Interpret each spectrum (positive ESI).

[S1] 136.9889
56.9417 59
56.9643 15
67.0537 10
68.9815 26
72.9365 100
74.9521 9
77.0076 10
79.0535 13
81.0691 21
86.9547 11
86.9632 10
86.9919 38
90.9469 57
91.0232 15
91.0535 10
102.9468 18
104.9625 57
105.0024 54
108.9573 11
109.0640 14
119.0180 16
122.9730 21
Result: Probably not a sample metabolite as such: iron adduct ion, FeC2H9O3+. Elutes at 5.4 min.

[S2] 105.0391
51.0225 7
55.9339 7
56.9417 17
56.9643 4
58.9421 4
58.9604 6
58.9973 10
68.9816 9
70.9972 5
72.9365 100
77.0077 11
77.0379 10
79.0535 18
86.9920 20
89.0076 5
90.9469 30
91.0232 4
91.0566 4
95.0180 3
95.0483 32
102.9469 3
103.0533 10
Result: Losses from the precursor: C2H4 to 77.0077, C2H6O to 58.9973. Formula: undetermined. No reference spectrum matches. Elutes at 5.4 min.

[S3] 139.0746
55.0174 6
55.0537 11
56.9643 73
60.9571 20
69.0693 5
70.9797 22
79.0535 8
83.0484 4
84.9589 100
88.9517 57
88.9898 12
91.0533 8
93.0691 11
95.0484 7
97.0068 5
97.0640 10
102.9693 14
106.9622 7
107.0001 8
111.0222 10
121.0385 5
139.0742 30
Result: Ion formula probably C8H11O2+. Much of the strong signal is not assigned to this ion. Elutes at 5.3 min.

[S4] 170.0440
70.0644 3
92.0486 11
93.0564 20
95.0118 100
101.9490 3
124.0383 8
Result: [M+H]+ of C7H7NO4, probably N-(2-furoyl)glycine, O=C(O)CNC(=O)c1ccco1. Elutes at 5.3 min.
Chance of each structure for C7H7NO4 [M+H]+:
  N-(2-furoyl)glycine, O=C(O)CNC(=O)c1ccco1: 0.72
  something else: 0.28
Assigned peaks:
  92.0486 C6H6N+ (loss of CH2O4)
  95.0118 C5H3O2+ (*C(=O)c1ccco1)
  124.0383 C6H6NO2+ (loss of CH2O2)

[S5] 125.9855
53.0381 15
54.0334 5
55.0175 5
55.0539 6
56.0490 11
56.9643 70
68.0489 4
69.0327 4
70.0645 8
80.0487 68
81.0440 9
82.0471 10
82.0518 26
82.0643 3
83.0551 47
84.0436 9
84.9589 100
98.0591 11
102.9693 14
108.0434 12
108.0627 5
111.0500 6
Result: Formula: undetermined. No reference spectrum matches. Elutes at 5.4 min.

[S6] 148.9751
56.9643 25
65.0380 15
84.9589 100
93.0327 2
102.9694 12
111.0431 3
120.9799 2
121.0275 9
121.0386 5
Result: Likely inorganic or metal-containing ion. Elutes at 5.4 min.

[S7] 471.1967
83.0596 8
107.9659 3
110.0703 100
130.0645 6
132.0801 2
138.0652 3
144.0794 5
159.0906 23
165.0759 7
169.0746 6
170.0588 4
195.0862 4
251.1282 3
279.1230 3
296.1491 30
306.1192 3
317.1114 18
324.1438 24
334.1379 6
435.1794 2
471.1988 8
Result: Likely NC(Cc1cnc[nH]1)C(=O)NC(Cc1c[nH]c2ccccc12)C(=O)NC(CCC(=O)O)C(=O)O or a close isomer (C22H26N6O6, [M+H]+). Likely class: Polypeptides. Elutes at 5.3 min.
Chance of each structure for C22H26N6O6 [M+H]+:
  NC(Cc1cnc[nH]1)C(=O)NC(Cc1c[nH]c2ccccc12)C(=O)NC(CCC(=O)O)C(=O)O: 0.76
  something else: 0.24
Assigned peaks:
  83.0596 C4H7N2+
  110.0703 C5H8N3+
  130.0645 C9H8N+
  144.0794 C10H10N+
  159.0906 C10H11N2+
  165.0759 C7H9N4O+
  169.0746 C11H9N2+
  170.0588 C11H8NO+
  195.0862 C8H11N4O2+
  296.1491 C16H18N5O+
  317.1114 C16H17N2O5+
  324.1438 C17H18N5O2+
  334.1379 C16H20N3O5+
  471.1988 precursor

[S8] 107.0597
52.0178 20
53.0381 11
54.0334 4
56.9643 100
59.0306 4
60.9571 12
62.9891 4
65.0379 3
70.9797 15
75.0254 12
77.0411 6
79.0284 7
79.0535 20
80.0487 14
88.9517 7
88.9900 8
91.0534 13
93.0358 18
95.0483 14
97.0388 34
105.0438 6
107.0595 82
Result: Ion formula C6H7N2+; adduct and structure open. A better scan would help confirm this. Much of the strong signal is not assigned to this ion. Elutes at 5.4 min.

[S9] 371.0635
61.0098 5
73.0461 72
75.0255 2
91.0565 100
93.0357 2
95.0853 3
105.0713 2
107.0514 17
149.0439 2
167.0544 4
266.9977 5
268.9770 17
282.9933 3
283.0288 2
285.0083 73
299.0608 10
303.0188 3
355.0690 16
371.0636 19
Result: Likely siloxane background ion. Elutes at 5.4 min.

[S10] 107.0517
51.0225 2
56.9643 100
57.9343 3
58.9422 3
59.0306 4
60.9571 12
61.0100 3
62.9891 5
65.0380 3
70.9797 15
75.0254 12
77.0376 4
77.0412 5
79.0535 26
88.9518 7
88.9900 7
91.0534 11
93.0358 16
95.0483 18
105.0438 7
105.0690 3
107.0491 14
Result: Ion formula probably C4H11OS+. This spectrum alone may not be enough to confirm it. Much of the strong signal is not assigned to this ion. Elutes at 5.3 min.

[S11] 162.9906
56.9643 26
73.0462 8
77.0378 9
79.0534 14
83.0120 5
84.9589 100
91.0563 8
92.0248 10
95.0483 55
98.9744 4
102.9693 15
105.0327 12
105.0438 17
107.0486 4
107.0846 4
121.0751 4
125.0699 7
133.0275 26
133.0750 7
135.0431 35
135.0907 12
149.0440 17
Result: Probably not a sample metabolite as such: calcium adduct ion, CaC3H7O5+. Elutes at 5.3 min.

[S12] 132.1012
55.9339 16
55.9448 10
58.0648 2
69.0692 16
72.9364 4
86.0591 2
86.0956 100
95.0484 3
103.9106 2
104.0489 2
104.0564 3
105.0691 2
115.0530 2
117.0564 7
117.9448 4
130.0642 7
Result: Tentatively Isoleucine, CCC(C)C(N)C(=O)O or a related isomer (C6H13NO2, [M+H]+). Likely class: Carboxylic acids and derivatives. Elutes at 5.4 min.
Chance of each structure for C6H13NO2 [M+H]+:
  Isoleucine, CCC(C)C(N)C(=O)O: 0.53
  Leucine, CC(C)CC(N)C(=O)O: 0.05
  something else: 0.42
Assigned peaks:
  69.0692 C5H9+ (loss of CH5NO2)
  86.0956 C5H12N+ (loss of CH2O2)

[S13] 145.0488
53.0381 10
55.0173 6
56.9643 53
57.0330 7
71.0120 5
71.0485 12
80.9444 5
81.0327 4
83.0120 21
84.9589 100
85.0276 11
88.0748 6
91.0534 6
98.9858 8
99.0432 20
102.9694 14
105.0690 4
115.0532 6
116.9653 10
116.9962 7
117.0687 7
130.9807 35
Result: Ion formula C6H9O4+; adduct and structure open. Much of the strong signal is not assigned to this ion. Elutes at 5.3 min.

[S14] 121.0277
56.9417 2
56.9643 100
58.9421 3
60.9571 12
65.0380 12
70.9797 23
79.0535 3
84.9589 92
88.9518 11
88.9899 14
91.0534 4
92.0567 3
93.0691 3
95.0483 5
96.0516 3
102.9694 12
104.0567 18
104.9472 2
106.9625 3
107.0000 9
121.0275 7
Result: Probably not a sample metabolite as such: calcium adduct ion, CaCH9N2O2+. Elutes at 5.4 min.

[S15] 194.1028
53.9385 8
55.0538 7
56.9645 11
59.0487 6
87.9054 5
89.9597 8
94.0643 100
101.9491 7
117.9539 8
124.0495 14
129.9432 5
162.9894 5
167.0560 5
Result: Ion formula probably C8H12N5O+. A better scan would help confirm this. Elutes at 5.3 min.
Assigned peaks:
  55.0538 C4H7+
  59.0487 C3H7O+
  94.0643 C6H8N+
  124.0495 C5H6N3O+ (loss of C3H6N2)

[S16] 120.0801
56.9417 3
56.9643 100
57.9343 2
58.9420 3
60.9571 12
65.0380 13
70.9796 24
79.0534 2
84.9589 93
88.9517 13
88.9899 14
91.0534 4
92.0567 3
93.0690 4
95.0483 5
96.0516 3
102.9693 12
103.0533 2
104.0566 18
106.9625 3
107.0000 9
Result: Ion formula C8H10N+; adduct and structure open. A better scan would help confirm this. Much of the strong signal is not assigned to this ion. Elutes at 5.4 min.

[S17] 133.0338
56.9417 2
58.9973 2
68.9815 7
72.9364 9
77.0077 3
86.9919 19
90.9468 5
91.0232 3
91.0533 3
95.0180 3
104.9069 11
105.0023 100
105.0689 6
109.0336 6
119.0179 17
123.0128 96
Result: Probably not a sample metabolite as such: magnesium adduct ion, MgC3H9O4+. Elutes at 5.4 min.

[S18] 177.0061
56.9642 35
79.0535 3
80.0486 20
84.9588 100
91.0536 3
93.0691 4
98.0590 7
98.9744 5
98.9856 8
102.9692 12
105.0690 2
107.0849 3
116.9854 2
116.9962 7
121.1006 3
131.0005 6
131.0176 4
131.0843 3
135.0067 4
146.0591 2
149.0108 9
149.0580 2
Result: Probably not a sample metabolite as such: calcium adduct ion, CaC4H9O5+. Elutes at 5.4 min.

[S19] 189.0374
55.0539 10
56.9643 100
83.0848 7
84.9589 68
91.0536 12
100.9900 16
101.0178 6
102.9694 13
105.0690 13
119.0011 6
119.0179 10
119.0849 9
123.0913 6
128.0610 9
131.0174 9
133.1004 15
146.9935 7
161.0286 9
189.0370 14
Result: Ion formula C6H6N4NaO2+; adduct and structure open. Another ion of the same compound would help confirm this. Much of the strong signal is not assigned to this ion. Elutes at 5.3 min.

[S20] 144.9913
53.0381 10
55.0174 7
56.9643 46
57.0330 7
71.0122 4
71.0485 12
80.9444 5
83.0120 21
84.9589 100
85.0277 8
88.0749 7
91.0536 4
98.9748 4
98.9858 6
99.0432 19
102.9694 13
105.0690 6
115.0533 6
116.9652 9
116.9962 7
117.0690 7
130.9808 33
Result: Small ions: 83.0120 C4H3O2+. Formula: undetermined. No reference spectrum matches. Elutes at 5.4 min.

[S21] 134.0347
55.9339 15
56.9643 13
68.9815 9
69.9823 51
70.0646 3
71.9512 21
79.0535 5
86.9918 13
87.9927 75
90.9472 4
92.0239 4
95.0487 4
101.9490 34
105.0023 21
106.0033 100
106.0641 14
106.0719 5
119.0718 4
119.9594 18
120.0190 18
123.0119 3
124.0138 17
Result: Losses from the precursor: C2H4 to 106.0033, C2H6O to 87.9927. Small ions: 79.0535 C6H7+. Formula: undetermined. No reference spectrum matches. Elutes at 5.4 min.

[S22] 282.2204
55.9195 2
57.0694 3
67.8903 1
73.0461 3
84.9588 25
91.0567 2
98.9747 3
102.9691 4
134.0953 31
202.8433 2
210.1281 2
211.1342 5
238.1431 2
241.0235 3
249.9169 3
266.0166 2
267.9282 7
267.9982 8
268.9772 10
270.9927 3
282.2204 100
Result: Ion formula C20H28N+; adduct and structure open. Elutes at 5.3 min.

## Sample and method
Organism: Homo sapiens
MS platform: Orbitrap Fusion Lumos
Extract: cold ethanol protein precipitation
Method: C18 HSS T3, positive mode
Material: plasma (NIST SRM 1950)
Title: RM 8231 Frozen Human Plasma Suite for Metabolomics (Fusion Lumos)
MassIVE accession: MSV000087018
